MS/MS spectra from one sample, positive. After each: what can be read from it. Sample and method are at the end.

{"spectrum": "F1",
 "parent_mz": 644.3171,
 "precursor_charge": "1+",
 "ms2": [[89.0599,10000,"C4H9O2+"],[133.0861,7573,"C6H13O3+"],[547.3334,3909,"C24H51O13+ (H3NO3S lost)"],[177.1125,2424,"C8H17O4+"],[564.3607,1412],[87.0443,1100,"C4H7O2+"],[221.1392,487,"C10H21O5+"],[212.1184,408],[131.0705,388],[283.1742,289],[175.0970,278],[447.3477,223]]}
-> [M+NH4]+ of C24H50O16S; best candidate, uncertain: O=S(=O)(O)OCCOCCOCCOCCOCCOCCOCCOCCOCCOCCOCCOCCO. Estimated probability 0.64. Retention time: 245 s.
Ranked candidates for C24H50O16S [M+NH4]+: O=S(=O)(O)OCCOCCOCCOCCOCCOCCOCCOCCOCCOCCOCCOCCO: 64%; none of these: 36%

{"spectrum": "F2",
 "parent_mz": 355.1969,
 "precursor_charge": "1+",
 "ms2": [[117.0548,10000,"C5H9O3+"],[323.1605,3271],[89.0600,2971,"C4H9O2+"],[121.0650,2068,"C8H9O+"],[291.1338,1995],[305.1491,1807],[133.0862,1699,"C6H13O3+"],[263.1405,1229],[107.0493,1222,"C7H7O+"],[151.0756,1129,"C9H11O2+"],[119.0493,922,"C8H7O+"],[337.1756,909],[217.1192,886],[86.0966,858]]}
-> [M+H]+ of C15H30O9; a weak lead is COC(=O)COCCOCCOCCOCCOCCOCCO or something close to it. This scan alone may not settle the call. Estimated probability 0.50. Retention time: 245 s.
Ranked candidates for C15H30O9 [M+H]+: COC(=O)COCCOCCOCCOCCOCCOCCO: 24%; none of these: 76%

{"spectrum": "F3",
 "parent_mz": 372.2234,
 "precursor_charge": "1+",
 "ms2": [[117.0547,10000,"C5H9O3+"],[89.0599,2771,"C4H9O2+ (piece *CCOCCO)"],[133.0861,2184,"C6H13O3+ (piece *CCOCCOCCO)"],[355.1969,1196,"C15H31O9+ (NH3 lost)"],[161.0811,1055,"C7H13O4+"],[177.1124,554,"C8H17O4+ (piece *CCOCCOCCOCCO)"],[87.0443,233]]}
-> [M+NH4]+ of C15H30O9, probably COC(=O)COCCOCCOCCOCCOCCOCCO. Likely class: Carboxylic acids and derivatives. Estimated probability 0.73. Retention time: 244 s.
Ranked candidates for C15H30O9 [M+NH4]+: COC(=O)COCCOCCOCCOCCOCCOCCO: 73%; O=C(O)CCOCCOCCOCCOCCOCCOCCO: 5%; none of these: 22%

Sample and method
Source given for the study: environmental samples
MS platform: Q Exactive
Preparation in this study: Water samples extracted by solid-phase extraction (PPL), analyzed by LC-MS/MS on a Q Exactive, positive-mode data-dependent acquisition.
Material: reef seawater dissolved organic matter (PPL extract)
Setting: coral reef, Moorea
Extract: solid-phase extraction (PPL)
Data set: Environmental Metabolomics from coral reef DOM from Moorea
